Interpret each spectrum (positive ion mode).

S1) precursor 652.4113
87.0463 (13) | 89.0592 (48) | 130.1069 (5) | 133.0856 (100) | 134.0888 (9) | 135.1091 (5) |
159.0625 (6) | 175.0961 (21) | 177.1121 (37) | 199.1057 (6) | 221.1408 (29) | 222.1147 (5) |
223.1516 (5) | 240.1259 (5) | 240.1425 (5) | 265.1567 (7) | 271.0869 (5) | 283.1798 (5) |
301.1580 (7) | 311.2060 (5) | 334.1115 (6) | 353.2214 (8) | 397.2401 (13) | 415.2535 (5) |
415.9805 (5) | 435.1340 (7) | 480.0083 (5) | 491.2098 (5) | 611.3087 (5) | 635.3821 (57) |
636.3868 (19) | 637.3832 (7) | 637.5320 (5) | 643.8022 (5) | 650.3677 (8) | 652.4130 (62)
Losses from the precursor: NH3 to 635.3821. Low-mass fragments fit 133.0856 C6H13O3+, 89.0592 C4H9O2+. No confident formula. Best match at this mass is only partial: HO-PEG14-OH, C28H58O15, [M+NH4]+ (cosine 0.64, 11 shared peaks). Retention 2.6 min.

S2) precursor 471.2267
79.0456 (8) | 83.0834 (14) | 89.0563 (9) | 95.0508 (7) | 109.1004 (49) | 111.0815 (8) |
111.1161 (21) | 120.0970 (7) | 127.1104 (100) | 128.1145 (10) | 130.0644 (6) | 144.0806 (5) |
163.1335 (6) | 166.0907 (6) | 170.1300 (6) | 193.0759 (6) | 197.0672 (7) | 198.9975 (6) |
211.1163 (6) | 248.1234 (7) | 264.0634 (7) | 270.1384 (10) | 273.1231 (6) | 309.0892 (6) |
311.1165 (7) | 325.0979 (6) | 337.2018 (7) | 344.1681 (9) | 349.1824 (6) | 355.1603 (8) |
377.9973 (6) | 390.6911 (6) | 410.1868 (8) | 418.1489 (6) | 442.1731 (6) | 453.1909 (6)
Low-mass fragments fit 144.0806 C10H10N+, 130.0644 C9H8N+, 111.1161 C8H15+, 109.1004 C8H13+. No confident formula. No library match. Retention 2.7 min.

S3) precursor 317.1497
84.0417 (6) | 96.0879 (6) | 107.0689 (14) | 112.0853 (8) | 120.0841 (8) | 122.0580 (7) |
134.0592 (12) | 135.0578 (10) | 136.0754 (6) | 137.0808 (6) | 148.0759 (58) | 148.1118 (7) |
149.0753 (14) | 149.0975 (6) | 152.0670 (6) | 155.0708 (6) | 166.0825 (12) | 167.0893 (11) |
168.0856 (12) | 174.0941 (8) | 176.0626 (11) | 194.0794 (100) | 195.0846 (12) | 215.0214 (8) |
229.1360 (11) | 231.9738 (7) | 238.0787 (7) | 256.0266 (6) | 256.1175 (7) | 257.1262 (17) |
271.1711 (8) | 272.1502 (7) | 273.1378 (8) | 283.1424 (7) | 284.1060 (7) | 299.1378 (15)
Tentative composition C17H21N2O4+. Retention 2.8 min.
Peak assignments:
- m/z 299.1378 C17H19N2O3+
- m/z 257.1262 C15H17N2O2+
- m/z 194.0794 C10H12NO3+
- m/z 148.1118 C10H14N+
- m/z 137.0808 C5H13O4+
- m/z 136.0754 C8H10NO+
- m/z 134.0592 C8H8NO+
- m/z 107.0689 C4H11O3+

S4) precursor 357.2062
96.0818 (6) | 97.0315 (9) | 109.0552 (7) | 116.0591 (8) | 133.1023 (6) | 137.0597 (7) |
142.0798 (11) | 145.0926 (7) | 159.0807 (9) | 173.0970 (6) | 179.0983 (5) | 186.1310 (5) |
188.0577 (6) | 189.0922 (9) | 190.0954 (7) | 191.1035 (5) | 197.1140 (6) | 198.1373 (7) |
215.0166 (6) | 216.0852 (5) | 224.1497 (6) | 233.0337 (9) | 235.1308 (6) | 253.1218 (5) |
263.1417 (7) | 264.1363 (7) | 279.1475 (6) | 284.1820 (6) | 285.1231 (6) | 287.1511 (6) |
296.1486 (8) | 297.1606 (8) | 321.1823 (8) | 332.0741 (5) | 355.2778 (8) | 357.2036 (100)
Tentative composition C22H29O4+. Retention 2.8 min.

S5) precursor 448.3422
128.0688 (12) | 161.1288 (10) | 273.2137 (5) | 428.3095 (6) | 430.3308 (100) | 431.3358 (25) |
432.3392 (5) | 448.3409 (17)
The ion is C27H46NO4+. Likely class: Steroids and steroid derivatives. This scan alone may not settle the call. Retention 2.8 min.
Peak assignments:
- m/z 448.3409 precursor
- m/z 430.3308 C27H44NO3+

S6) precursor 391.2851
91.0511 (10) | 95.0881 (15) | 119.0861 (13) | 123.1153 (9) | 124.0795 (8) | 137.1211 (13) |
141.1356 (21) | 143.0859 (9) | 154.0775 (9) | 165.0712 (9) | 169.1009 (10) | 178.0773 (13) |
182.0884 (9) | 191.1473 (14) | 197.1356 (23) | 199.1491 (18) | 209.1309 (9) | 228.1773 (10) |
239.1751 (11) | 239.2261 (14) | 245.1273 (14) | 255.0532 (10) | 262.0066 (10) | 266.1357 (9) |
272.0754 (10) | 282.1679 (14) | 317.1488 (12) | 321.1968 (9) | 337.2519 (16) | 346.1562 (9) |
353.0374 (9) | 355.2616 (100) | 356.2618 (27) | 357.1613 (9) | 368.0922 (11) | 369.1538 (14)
Tentative composition C24H39O4+. Much of the strong signal is not assigned to this ion. Retention 2.8 min.

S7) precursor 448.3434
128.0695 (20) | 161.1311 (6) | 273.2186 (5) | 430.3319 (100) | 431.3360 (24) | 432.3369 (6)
The ion is C27H46NO4+. This scan alone may not settle the call. Retention 2.9 min.

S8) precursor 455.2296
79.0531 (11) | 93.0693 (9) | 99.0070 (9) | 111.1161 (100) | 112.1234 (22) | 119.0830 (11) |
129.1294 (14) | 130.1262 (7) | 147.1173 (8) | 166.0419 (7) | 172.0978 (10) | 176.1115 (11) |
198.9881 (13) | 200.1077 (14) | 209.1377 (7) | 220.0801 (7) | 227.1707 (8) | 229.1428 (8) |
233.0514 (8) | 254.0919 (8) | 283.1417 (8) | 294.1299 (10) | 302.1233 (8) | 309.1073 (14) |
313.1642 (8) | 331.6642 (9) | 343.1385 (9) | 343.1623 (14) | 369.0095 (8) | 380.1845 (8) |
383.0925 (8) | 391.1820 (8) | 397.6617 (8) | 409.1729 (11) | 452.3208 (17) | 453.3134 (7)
Low-mass fragments fit 111.1161 C8H15+, 99.0070 C4H3O3+, 93.0693 C7H9+, 79.0531 C6H7+. No confident formula. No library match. Retention 2.9 min.

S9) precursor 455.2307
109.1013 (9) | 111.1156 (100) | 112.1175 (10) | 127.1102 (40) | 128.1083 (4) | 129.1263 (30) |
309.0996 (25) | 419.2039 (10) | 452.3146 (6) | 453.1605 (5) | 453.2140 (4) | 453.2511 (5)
Low-mass fragments fit 111.1156 C8H15+, 109.1013 C8H13+. No confident formula. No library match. Retention 2.9 min.

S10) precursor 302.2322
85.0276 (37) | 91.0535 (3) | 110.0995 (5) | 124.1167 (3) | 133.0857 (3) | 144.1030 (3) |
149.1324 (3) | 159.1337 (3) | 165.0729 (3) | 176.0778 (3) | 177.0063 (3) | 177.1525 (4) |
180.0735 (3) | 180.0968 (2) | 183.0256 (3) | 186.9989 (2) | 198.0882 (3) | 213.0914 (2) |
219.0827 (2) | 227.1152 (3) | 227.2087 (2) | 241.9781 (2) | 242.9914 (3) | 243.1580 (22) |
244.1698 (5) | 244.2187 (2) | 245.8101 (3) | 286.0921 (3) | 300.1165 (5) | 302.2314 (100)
Tentative composition C16H32NO4+. Likely class: Fatty Acyls. Retention 3.0 min.
Peak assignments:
- m/z 302.2314 precursor
- m/z 243.1580 C13H23O4+
- m/z 149.1324 C11H17+
- m/z 91.0535 C7H7+
- m/z 85.0276 C4H5O2+

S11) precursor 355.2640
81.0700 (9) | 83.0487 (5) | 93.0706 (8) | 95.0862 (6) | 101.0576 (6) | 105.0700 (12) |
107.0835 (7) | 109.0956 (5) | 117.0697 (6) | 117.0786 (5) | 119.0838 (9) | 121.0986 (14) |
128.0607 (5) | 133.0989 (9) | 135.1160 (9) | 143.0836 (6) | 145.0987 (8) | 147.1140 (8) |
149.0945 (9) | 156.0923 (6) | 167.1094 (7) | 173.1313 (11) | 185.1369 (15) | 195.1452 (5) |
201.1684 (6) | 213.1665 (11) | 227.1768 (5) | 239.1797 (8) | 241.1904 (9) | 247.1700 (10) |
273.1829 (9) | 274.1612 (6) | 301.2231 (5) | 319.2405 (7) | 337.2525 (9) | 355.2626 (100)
Tentative composition C24H35O2+. Retention 3.1 min.

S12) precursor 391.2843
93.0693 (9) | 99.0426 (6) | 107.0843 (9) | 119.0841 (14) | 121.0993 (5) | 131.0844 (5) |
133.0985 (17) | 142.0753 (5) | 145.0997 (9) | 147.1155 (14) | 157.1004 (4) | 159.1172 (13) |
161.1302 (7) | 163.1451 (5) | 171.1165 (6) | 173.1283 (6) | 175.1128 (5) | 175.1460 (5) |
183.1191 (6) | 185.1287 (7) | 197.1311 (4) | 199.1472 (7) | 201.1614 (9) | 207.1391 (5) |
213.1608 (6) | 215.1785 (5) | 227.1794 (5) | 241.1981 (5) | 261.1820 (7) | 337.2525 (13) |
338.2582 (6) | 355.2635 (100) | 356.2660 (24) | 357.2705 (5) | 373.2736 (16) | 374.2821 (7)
The ion is C24H39O4+. This scan alone may not settle the call. Retention 3.1 min.

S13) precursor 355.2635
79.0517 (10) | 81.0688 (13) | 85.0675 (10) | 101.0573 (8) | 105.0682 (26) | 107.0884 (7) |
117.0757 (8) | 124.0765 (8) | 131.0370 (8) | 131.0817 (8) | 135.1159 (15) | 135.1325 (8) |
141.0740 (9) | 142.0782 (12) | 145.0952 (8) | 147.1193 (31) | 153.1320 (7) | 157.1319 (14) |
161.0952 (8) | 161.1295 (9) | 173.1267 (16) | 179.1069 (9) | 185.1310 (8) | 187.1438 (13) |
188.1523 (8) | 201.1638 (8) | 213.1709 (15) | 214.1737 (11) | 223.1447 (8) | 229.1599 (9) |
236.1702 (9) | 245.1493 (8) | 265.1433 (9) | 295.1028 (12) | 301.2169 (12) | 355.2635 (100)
Low-mass fragments fit 135.1159 C10H15+, 81.0688 C6H9+. No confident formula. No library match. Retention 3.1 min.

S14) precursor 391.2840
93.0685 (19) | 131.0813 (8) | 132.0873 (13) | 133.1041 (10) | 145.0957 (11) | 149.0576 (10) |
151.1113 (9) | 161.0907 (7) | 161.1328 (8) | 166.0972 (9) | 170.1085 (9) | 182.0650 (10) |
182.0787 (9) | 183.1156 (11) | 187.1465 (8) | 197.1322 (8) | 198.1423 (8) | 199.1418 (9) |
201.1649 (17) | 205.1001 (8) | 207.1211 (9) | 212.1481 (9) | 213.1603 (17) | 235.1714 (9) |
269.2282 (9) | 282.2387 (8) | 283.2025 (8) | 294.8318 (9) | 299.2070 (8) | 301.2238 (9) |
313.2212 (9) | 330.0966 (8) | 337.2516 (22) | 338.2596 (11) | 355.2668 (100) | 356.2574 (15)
Ion C24H39O4+, likely [M+H]+ of C24H38O4; structure open. Retention 3.1 min.

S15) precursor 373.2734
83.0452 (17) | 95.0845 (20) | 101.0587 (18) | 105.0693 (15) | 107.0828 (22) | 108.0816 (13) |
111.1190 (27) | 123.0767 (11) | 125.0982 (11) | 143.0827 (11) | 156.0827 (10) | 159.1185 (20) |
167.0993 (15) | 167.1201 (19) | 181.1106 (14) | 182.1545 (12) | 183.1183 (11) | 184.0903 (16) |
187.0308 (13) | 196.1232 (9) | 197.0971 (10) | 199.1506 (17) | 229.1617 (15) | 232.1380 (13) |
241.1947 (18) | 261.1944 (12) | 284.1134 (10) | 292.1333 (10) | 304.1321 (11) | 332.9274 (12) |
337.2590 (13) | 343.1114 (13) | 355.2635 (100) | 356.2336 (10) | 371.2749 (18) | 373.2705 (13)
Tentative composition C24H37O3+. Much of the strong signal is not assigned to this ion. Retention 3.1 min.

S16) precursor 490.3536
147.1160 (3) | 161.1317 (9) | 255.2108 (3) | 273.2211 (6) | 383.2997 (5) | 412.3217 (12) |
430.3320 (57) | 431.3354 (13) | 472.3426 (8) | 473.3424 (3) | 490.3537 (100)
Losses from the precursor: H2O to 472.3426, C2H4O2 to 430.3320. Low-mass fragments fit 161.1317 C12H17+, 147.1160 C11H15+. No confident formula. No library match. Retention 3.1 min.

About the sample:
Species: Homo sapiens
Mass spectrometer: maXis
Clinical group: liver cirrhosis
Material: feces
Method: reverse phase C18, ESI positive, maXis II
Extract: methanol-water (1:1)
Dataset: twin study
